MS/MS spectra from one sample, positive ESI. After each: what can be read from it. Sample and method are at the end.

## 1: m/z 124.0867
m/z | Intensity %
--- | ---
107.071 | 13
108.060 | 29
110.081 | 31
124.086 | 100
C6H10N3+; most likely C6H9N3 as [M+H]+. No structure assigned. RT = 686 s CE 15.

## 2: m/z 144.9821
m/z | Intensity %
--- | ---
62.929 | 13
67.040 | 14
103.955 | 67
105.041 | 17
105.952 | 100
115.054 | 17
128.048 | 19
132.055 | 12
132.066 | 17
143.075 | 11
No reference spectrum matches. No formula scored well. RT = 693 s CE 15.

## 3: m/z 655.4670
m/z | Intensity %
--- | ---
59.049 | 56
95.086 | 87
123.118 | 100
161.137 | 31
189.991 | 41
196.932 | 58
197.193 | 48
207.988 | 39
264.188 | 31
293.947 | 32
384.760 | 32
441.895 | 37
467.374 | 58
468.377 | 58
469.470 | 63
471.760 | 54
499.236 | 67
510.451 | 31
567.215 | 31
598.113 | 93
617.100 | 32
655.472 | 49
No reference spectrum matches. No formula scored well. RT = 693 s CE 15.

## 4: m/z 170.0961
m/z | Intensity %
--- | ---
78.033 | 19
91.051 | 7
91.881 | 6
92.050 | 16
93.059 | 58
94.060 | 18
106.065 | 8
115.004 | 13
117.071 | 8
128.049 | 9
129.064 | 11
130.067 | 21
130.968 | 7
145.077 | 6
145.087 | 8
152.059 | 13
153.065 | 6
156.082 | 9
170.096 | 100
Composition C12H12N+; not identified further. RT = 694 s CE 15.

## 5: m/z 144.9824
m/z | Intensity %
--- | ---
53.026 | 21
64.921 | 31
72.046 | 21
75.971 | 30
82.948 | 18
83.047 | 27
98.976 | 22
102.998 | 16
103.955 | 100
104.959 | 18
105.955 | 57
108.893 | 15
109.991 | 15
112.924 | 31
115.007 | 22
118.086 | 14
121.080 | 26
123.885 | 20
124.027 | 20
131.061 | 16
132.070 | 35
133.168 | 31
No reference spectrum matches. No formula scored well. Neutral losses: CH2O2 to 98.976. RT = 699 s CE 15.

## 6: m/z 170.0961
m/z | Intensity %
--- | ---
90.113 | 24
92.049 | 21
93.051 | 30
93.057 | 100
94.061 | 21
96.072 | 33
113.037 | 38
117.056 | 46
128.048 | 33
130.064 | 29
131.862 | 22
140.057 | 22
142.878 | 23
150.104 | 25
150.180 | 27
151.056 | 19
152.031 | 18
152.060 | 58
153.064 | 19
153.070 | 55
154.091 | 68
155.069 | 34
Tentative composition C12H12N+. Some main peaks are unassigned, so the spectrum may be mixed. RT = 705 s CE 15.

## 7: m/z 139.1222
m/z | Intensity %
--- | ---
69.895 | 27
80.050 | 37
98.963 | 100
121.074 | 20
Tentative composition C8H15N2+. Some main peaks are unassigned, so the spectrum may be mixed. RT = 705 s CE 15.

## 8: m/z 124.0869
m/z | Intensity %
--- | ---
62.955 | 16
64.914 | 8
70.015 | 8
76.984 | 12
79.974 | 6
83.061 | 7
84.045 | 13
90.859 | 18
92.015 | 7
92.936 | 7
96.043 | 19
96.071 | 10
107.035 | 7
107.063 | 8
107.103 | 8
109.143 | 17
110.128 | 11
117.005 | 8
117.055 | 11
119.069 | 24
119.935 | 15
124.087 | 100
Composition C6H10N3+; not identified further. A better scan would help confirm this. Some main peaks are unassigned, so the spectrum may be mixed. RT = 708 s CE 15.

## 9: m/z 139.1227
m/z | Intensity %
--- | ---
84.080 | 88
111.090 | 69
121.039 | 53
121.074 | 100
C8H15N2+; most likely C8H14N2 as [M+H]+. No structure assigned. RT = 713 s CE 15.

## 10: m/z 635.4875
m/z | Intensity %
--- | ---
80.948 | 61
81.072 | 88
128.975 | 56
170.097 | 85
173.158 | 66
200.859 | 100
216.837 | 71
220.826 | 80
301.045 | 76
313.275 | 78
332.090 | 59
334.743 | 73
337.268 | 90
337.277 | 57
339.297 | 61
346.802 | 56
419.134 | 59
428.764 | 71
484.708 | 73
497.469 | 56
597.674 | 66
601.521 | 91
Reads as multiply charged ion. This ion alone may not settle the call. (p = 0.90) The spectrum may be mixed. RT = 715 s CE 15.

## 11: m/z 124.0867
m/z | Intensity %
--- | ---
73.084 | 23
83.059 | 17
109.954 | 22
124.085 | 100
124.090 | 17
Tentative composition C6H10N3+. A better scan would help confirm this. RT = 716 s CE 15.

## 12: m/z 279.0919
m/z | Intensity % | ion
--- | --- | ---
113.148 | 6 | 
128.027 | 7 | 
133.017 | 9 | 
134.098 | 27 | 
145.003 | 13 | 
152.060 | 7 | 
153.035 | 7 | 
153.075 | 6 | 
173.045 | 8 | 
173.051 | 21 | 
181.014 | 7 | 
182.099 | 8 | 
183.033 | 18 | 
185.941 | 7 | 
201.046 | 100 | C12H10OP+ loss of C6H6
202.049 | 14 | 
210.128 | 15 | 
211.124 | 7 | 
231.035 | 6 | 
233.104 | 6 | 
269.722 | 11 | 
279.089 | 22 | 
Tentatively Triphenylphosphine oxide, O=P(c1ccccc1)(c1ccccc1)c1ccccc1 (C18H15OP, [M+H]+). Class: Benzene and substituted derivatives. (p = 0.61). RT = 717 s CE 15.
Structure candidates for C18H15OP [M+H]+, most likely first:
Triphenylphosphine oxide, O=P(c1ccccc1)(c1ccccc1)c1ccccc1, p=0.61
2-diphenylphosphanylphenol, Oc1ccccc1P(c1ccccc1)c1ccccc1, p=0.04
not listed, p=0.35

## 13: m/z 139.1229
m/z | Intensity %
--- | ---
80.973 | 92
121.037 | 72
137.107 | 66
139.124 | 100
Tentative composition C8H15N2+. A better scan would help confirm this. RT = 722 s CE 15.

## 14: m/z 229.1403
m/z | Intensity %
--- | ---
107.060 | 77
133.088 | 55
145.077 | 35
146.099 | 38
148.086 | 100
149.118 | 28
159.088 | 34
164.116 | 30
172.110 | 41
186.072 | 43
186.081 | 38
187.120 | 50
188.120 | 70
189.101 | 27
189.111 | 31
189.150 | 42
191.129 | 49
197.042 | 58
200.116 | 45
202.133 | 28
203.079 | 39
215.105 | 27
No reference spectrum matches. No formula scored well. The spectrum may be mixed. RT = 723 s CE 15.

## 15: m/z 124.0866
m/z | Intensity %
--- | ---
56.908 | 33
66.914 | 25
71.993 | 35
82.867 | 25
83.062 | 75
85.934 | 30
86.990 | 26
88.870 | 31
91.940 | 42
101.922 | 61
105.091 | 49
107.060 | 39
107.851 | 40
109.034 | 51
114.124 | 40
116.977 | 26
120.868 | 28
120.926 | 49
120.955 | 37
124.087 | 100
Tentative composition C6H10N3+. Some main peaks are unassigned, so the spectrum may be mixed. RT = 724 s CE 15.

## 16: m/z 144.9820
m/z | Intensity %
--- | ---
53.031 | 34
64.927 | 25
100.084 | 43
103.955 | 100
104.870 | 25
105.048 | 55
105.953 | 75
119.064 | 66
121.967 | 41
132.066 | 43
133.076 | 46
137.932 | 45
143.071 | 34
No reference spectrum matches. No formula scored well. RT = 725 s CE 15.

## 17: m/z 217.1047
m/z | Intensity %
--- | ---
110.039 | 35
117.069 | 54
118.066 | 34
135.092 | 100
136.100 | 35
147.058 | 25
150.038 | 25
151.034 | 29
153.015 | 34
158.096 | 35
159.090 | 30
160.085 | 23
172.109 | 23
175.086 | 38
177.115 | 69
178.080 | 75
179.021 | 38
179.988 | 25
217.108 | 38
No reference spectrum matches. No formula scored well. RT = 725 s CE 15.

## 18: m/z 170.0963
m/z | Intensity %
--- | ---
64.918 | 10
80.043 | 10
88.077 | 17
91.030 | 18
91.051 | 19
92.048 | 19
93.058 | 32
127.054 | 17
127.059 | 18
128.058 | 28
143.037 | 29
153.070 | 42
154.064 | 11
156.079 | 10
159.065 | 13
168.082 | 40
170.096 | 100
Composition C12H12N+; not identified further. RT = 728 s CE 15.

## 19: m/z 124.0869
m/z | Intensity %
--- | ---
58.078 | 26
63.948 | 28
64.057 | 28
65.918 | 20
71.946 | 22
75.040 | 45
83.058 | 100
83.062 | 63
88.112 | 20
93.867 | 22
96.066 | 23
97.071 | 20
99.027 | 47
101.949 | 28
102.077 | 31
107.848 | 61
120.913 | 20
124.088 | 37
Tentative composition C6H10N3+. A better scan would help confirm this. Some main peaks are unassigned, so the spectrum may be mixed. RT = 732 s CE 15.

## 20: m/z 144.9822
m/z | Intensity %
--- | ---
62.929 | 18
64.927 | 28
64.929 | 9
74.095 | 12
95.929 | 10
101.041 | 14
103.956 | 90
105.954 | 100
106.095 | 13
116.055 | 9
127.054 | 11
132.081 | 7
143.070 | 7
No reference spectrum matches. No formula scored well. RT = 733 s CE 15.

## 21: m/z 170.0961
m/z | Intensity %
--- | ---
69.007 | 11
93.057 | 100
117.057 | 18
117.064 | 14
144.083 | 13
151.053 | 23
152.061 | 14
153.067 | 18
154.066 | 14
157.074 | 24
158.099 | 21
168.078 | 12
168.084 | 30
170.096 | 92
Composition C12H12N+; not identified further. RT = 736 s CE 15.

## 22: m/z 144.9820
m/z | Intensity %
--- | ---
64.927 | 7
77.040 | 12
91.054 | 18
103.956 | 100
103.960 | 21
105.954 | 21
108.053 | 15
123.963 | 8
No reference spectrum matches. No formula scored well. RT = 741 s CE 15.

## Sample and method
Mass spectrometer: Waters SYNAPT G2-S
